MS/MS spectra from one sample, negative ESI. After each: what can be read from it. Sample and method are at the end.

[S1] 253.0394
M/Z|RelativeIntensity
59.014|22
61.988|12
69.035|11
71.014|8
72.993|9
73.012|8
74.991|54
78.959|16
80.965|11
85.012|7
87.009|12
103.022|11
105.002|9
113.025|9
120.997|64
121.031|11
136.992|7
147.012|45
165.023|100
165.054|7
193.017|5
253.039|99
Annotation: Candidate ion formulas, none certain: C8H13O7S- (84% of fragment height). Precursor loses C5H8O4 to 120.997. By mass alone: 113.025 C5H5O3-, 87.009 C3H3O3-, 72.993 C2HO3-, 71.014 C3H3O2-, 69.035 C4H5O-, 59.014 C2H3O2-. Energy setting: 27.5.

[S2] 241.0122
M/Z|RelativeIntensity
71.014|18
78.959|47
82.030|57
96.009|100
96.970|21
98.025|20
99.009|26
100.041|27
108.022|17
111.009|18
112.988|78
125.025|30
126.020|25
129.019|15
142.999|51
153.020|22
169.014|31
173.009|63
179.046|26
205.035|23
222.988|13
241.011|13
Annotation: Tentative composition C8H5N2O7-. Energy setting: 27.5.

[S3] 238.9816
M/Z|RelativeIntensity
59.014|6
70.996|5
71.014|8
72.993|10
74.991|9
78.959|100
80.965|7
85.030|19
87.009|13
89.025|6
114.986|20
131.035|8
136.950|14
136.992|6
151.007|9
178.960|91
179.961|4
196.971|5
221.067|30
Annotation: Precursor loses C2H4O2 to 178.960. By mass alone: 87.009 C3H3O3-, 72.993 C2HO3-, 71.014 C3H3O2-. Energy setting: 27.5.

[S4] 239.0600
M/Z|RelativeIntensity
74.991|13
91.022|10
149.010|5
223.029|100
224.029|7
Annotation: Candidate ion formulas, none certain: C8H15O6S- (83% of fragment height). The first would be C8H16O6S as [M-H]-. If C8H15O6S-: fragment formulas: 223.029 C7H11O6S-, 74.991 C2H3OS-. Energy setting: 27.5.

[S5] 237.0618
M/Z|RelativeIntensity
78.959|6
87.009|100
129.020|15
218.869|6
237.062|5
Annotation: Main product ions: 129.020 C5H5O4-, 87.009 C3H3O3-. Tentatively O=C(O)C(=O)CC(O)C(O)C(O)C(O)CO (C8H14O8, [M-H]-). Energy setting: 27.5.
Ranked candidates for C8H14O8 [M-H]-: O=C(O)C(=O)CC(O)C(O)C(O)C(O)CO: 0.52; 3-Deoxy-manno-oct-2-ulosonic acid, O=C(O)C1(O)CC(O)C(O)C(C(O)CO)O1: 0.26; something else: 0.22

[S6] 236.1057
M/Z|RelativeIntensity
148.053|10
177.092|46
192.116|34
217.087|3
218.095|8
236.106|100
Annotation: Candidate ion formulas, none certain: C9H19NO4P- (75% of fragment height). Precursor loses H2O to 218.095, CO2 to 192.116. Energy setting: 27.5.

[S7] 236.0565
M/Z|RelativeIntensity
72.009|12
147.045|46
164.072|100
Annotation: Fragment formulas: 164.072 C9H10NO2-, 147.045 C9H7O2-, 72.009 C2H2NO2-. [M-H]- of C11H11NO5, probably N-(carboxycarbonyl)-phenylalanine, O=C(O)C(=O)NC(Cc1ccccc1)C(=O)O. Class: Carboxylic acids and derivatives. Energy setting: 27.5.
Ranked candidates for C11H11NO5 [M-H]-: N-(carboxycarbonyl)-phenylalanine, O=C(O)C(=O)NC(Cc1ccccc1)C(=O)O: 0.78; something else: 0.22

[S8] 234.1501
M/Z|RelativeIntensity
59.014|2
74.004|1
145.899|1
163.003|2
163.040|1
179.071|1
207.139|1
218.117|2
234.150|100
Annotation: Precursor loses HCN to 207.139. By mass alone: 59.014 C2H3O2-. Energy setting: 27.5.

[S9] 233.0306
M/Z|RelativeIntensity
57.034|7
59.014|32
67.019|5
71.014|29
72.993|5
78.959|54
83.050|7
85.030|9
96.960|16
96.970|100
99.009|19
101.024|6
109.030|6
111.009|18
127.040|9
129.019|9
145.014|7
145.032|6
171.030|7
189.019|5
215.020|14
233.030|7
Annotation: C8H9O8-; most likely C8H10O8 as [M-H]-. No structure assigned. Much of the strong signal is not assigned to this ion. Energy setting: 27.5.

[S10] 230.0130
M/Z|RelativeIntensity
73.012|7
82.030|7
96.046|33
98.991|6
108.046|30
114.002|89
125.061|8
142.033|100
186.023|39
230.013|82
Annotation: Tentatively O=C(O)C1CSC2(C(=O)O)CCC(=O)N12 (C8H9NO5S, [M-H]-). Class: Carboxylic acids and derivatives. Energy setting: 27.5.
Ranked candidates for C8H9NO5S [M-H]-: O=C(O)C1CSC2(C(=O)O)CCC(=O)N12: 0.54; something else: 0.46

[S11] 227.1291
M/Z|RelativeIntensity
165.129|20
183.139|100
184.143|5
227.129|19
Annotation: Tentatively the lipid FA 12:2;O2 (C12H20O4, [M-H]-). Energy setting: 27.5.

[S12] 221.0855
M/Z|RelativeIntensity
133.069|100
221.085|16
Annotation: Candidate ion formulas, none certain: C9H17O4S- (83% of fragment height). Energy setting: 27.5.

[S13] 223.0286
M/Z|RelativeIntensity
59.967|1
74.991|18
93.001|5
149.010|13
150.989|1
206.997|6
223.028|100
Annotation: Candidate ion formulas, none certain: C7H11O6S- (85% of fragment height). The first would be C7H12O6S as [M-H]-. Energy setting: 27.5.

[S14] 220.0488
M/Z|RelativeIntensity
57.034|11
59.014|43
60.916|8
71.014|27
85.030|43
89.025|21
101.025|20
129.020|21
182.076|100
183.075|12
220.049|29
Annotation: By mass alone: 101.025 C4H5O3-, 89.025 C3H5O3-, 85.030 C4H5O2-, 71.014 C3H3O2-, 59.014 C2H3O2-, 57.034 C3H5O-. Energy setting: 27.5.

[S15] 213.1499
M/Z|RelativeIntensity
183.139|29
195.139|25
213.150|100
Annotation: C12H21O3-; most likely C12H22O3 as [M-H]-. No structure assigned. Energy setting: 27.5.

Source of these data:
Species named by the depositors: Punica granatum
MS platform: Q Exactive
Study: Reference metabolome of Punica granatum, several tissues, redundant spectra removed
